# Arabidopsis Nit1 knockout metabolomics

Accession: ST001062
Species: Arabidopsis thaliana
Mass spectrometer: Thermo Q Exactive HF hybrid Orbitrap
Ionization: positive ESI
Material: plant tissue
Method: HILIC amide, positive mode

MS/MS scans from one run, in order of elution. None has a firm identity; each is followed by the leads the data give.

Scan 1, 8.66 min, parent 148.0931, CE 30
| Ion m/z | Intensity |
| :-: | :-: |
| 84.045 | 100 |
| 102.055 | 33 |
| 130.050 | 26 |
Unknown. The spectrum may be mixed.

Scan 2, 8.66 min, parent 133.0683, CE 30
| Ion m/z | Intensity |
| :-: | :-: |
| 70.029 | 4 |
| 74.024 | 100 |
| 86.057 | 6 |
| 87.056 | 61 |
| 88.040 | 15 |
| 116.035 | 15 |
No annotation. The spectrum may be mixed.

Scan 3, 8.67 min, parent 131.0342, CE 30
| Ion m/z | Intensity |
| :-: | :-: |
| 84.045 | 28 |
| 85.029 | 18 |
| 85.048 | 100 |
Likely formula C5H6O4 ([M+H]+, ion C5H7O4+). Much of the strong signal is not assigned to this ion. The spectrum may be mixed.

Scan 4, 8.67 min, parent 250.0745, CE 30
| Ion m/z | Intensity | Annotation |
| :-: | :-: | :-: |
| 55.055 | 4 | C4H7+ (loss of C5H9NO5S) |
| 81.034 | 100 | C5H5O+ (loss of C4H11NO4S) |
| 83.049 | 34 | C5H7O+ (loss of C4H9NO4S) |
| 88.022 | 3 |  |
| 111.044 | 10 | C6H7O2+ (loss of C3H9NO3S) |
| 112.021 | 3 |  |
| 122.027 | 9 | C3H8NO2S+ (loss of C6H8O3) |
| 129.055 | 51 | C6H9O3+ (loss of C3H7NO2S) |
| 134.027 | 16 | C4H8NO2S+ (loss of C5H8O3) |
| 158.027 | 6 | C6H8NO2S+ (loss of C3H8O3) |
| 168.048 | 4 | C8H10NOS+ (loss of CH6O4) |
| 186.022 | 4 |  |
| 186.058 | 5 | C8H12NO2S+ (loss of CH2O2 + H2O) |
| 214.053 | 7 | C9H12NO3S+ (loss of 2 H2O) |
| 232.064 | 4 | C9H14NO4S+ (loss of H2O) |
| 233.048 | 3 |  |
| 250.074 | 62 | C9H16NO5S+ (precursor) |
Likely formula C9H15NO5S ([M+H]+, ion C9H16NO5S+). Estimated probability 0.74.

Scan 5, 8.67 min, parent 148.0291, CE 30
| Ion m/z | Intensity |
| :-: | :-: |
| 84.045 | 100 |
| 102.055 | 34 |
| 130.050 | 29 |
Small ions: 102.055 C4H8NO2+, 84.045 C4H6NO+. Often a marker: 84.045 (glutamate or glutamine fragment); isomers are possible. The spectrum may be mixed.

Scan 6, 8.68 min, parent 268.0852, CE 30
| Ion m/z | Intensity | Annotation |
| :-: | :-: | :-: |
| 81.034 | 100 | C5H5O+ (loss of C4H13NO5S) |
| 83.049 | 11 | C5H7O+ (loss of C4H11NO5S) |
| 111.044 | 12 | C6H7O2+ (loss of C3H11NO4S) |
| 120.012 | 3 |  |
| 122.027 | 39 | C3H8NO2S+ (loss of C6H10O4) |
| 129.055 | 16 | C6H9O3+ (loss of C3H9NO3S) |
| 161.027 | 4 |  |
| 250.074 | 4 | C9H16NO5S+ (loss of H2O) |
Ion formula probably C9H18NO6S+. Estimated probability 0.81.

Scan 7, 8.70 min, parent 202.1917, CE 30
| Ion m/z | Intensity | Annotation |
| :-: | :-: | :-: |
| 72.081 | 100 | C4H10N+ from *CCCCN |
| 114.092 | 28 | C6H12NO+ from *CCCCNC(C)=O |
| 126.128 | 6 | C8H16N+ (loss of C2H8N2O) |
| 131.118 | 22 | C6H15N2O+ from *NCCCCNC(C)=O |
| 185.165 | 77 | C10H21N2O+ (loss of NH3) |
| 202.192 | 45 | C10H24N3O+ (precursor) |
[M+H]+ of C10H23N3O, probably N-[4-(4-aminobutylamino)butyl]acetamide, CC(=O)NCCCCNCCCCN. Estimated probability 0.74.
Chance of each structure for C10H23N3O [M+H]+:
  N-[4-(4-aminobutylamino)butyl]acetamide, CC(=O)NCCCCNCCCCN, p=74%
  not listed, p=26%

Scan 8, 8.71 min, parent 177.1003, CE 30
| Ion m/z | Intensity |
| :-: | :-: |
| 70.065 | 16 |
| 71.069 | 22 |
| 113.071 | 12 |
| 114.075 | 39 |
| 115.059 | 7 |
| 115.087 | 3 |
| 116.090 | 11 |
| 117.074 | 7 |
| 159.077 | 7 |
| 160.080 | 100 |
Ion formula probably C8H14N2NaO+. This ion alone may not settle the call. Much of the strong signal is not assigned to this ion. The spectrum may be mixed.

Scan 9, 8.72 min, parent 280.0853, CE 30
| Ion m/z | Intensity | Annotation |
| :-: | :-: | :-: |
| 84.045 | 8 | C4H6NO+ (loss of C6H12O5S) |
| 102.055 | 4 | C4H8NO2+ (loss of C6H10O4S) |
| 124.039 | 3 |  |
| 130.050 | 12 | C5H8NO3+ (loss of C5H10O3S) |
| 136.039 | 4 |  |
| 154.050 | 7 | C7H8NO3+ (loss of C3H10O3S) |
| 172.061 | 4 | C7H10NO4+ (loss of C3H8O2S) |
| 182.045 | 17 | C8H8NO4+ (loss of C2H10O2S) |
| 200.056 | 52 | C8H10NO5+ (loss of C2H8OS) |
| 218.066 | 100 | C8H12NO6+ (loss of C2H6S) |
| 233.117 | 4 |  |
Ion formula probably C10H18NO6S+. Estimated probability 0.80.

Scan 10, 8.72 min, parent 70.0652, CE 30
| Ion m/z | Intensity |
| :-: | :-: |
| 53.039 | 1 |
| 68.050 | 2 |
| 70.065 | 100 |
The ion is C4H8N+. May be an in-source fragment.

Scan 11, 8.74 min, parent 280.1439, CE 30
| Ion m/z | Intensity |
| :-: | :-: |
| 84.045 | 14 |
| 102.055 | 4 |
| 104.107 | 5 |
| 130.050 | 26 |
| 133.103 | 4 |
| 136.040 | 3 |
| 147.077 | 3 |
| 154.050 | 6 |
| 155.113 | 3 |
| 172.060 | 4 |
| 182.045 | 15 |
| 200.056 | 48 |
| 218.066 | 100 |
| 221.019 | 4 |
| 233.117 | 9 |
Small ions: 130.050 C5H8NO3+, 84.045 C4H6NO+. The spectrum may be mixed.

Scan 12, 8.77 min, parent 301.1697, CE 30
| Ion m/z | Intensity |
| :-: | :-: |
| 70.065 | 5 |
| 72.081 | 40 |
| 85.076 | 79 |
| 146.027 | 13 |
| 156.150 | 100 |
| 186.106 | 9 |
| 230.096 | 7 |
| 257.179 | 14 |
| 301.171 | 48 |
Tentative formulas, best first: C13H25N4O2S+ (97% of fragment height). If right, neutral C13H24N4O2S, [M+H]+. Under C13H25N4O2S+: fragments: 257.179 C12H25N4S+, 230.096 C9H16N3O2S+, 186.106 C8H16N3S+, 156.150 C8H18N3+, 146.027 C5H8NO2S+, 85.076 C4H9N2+, 72.081 C4H10N+, 70.065 C4H8N+. Losses from the precursor: CO2 to 257.179.

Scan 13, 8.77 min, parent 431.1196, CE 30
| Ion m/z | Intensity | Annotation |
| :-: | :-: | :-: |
| 62.060 | 30 | C2H8NO+ |
| 70.065 | 8 | C4H8N+ |
| 124.076 | 4 | C7H10NO+ |
| 173.021 | 4 | C3H10O6P+ |
| 198.053 | 26 | C5H13NO5P+ |
| 216.063 | 100 | C5H15NO6P+ |
Ion formula probably C10H29N2O12P2+. Estimated probability 0.84.

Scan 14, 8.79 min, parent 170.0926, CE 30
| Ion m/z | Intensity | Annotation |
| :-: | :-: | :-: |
| 109.076 | 15 | C6H9N2+ (loss of CH3NO2) |
| 124.087 | 100 | C6H10N3+ (loss of CH2O2) |
| 170.093 | 40 | C7H12N3O2+ (precursor) |
[M+H]+ of C7H11N3O2, probably 1-Methyl-L-histidine, Cn1cnc(CC(N)C(=O)O)c1. Likely class: Carboxylic acids and derivatives. Estimated probability 0.79.
Chance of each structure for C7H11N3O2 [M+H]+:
  1-Methyl-L-histidine, Cn1cnc(CC(N)C(=O)O)c1, p=79%
  3-methylhistidine, Cn1cncc1CC(N)C(=O)O, p=4%
  not listed, p=17%

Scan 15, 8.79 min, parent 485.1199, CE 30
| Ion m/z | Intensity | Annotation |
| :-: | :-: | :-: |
| 70.065 | 10 | C4H8N+ |
| 72.081 | 30 | C4H10N+ |
| 76.022 | 60 | C2H6NS+ |
| 84.044 | 6 | C4H6NO+ |
| 99.055 | 6 | C4H7N2O+ |
| 114.037 | 72 | C5H8NS+ |
| 116.017 | 9 | C4H6NOS+ |
| 119.053 | 16 | C5H11OS+ |
| 130.050 | 10 | C5H8NO3+ |
| 136.079 | 92 | C5H14NOS+ |
| 144.012 | 13 | C5H6NO2S+ |
| 145.061 | 23 | C5H9N2O3+ |
| 153.066 | 10 | C7H9N2O2+ |
| 162.022 | 64 | C5H8NO3S+ |
| 172.025 | 30 |  |
| 178.036 | 43 |  |
| 179.049 | 100 |  |
| 199.071 | 47 | C8H11N2O4+ |
| 212.023 | 8 | C5H10NO6S+ |
| 233.059 | 26 |  |
| 236.023 | 12 | C7H10NO6S+ |
| 245.059 | 7 | C9H13N2O4S+ |
| 275.052 | 8 | C10H15N2O3S2+ |
| 281.045 | 6 |  |
| 308.091 | 24 | C10H18N3O6S+ (loss of C6H11NOS2) |
| 356.077 | 19 | C11H22N3O4S3+ (loss of C5H7NO3) |
| 410.088 | 15 | C14H24N3O5S3+ (loss of C2H5NO2) |
| 485.119 | 16 | C16H29N4O7S3+ (precursor) |
[M+H]+ of C16H28N4O7S3; a weak lead is Sulforaphane-glutathione, C[S+]([O-])CCCCN=C(S)SCC(NC(=O)CCC(N)C(=O)O)C(=O)NCC(=O)O or something close to it. Estimated probability 0.68.
Chance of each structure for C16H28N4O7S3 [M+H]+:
  Sulforaphane-glutathione, C[S+]([O-])CCCCN=C(S)SCC(NC(=O)CCC(N)C(=O)O)C(=O)NCC(=O)O, p=68%
  not listed, p=32%

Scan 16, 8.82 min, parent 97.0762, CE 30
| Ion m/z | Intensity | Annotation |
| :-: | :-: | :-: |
| 55.029 | 100 | C2H3N2+ (loss of C3H6) |
| 55.055 | 13 | C4H7+ (loss of CH2N2) |
| 97.076 | 96 | C5H9N2+ (precursor) |
Tentatively Pyrrolidine-1-carbonitrile, N#CN1CCCC1 (C5H8N2, [M+H]+). Estimated probability 0.56.
Chance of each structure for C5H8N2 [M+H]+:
  Pyrrolidine-1-carbonitrile, N#CN1CCCC1, p=56%
  3-methylazetidine-1-carbonitrile, CC1CN(C#N)C1, p=12%
  not listed, p=32%

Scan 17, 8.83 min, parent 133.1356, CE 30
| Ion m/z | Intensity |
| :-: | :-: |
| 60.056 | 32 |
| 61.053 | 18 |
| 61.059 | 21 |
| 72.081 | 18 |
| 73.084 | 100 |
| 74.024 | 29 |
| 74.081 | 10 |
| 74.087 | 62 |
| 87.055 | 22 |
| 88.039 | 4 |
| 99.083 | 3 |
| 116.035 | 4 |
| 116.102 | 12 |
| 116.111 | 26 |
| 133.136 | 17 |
Small ions: 72.081 C4H10N+. The spectrum may be mixed.

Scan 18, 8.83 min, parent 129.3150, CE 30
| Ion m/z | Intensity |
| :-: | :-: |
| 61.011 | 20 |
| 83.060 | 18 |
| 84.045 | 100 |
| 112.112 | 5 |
Unknown.

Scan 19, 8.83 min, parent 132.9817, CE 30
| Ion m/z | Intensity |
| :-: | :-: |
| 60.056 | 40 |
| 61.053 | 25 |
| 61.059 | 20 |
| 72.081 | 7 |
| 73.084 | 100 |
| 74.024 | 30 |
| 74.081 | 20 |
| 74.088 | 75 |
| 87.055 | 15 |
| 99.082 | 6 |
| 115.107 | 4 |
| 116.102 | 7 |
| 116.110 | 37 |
No annotation. The spectrum may be mixed.
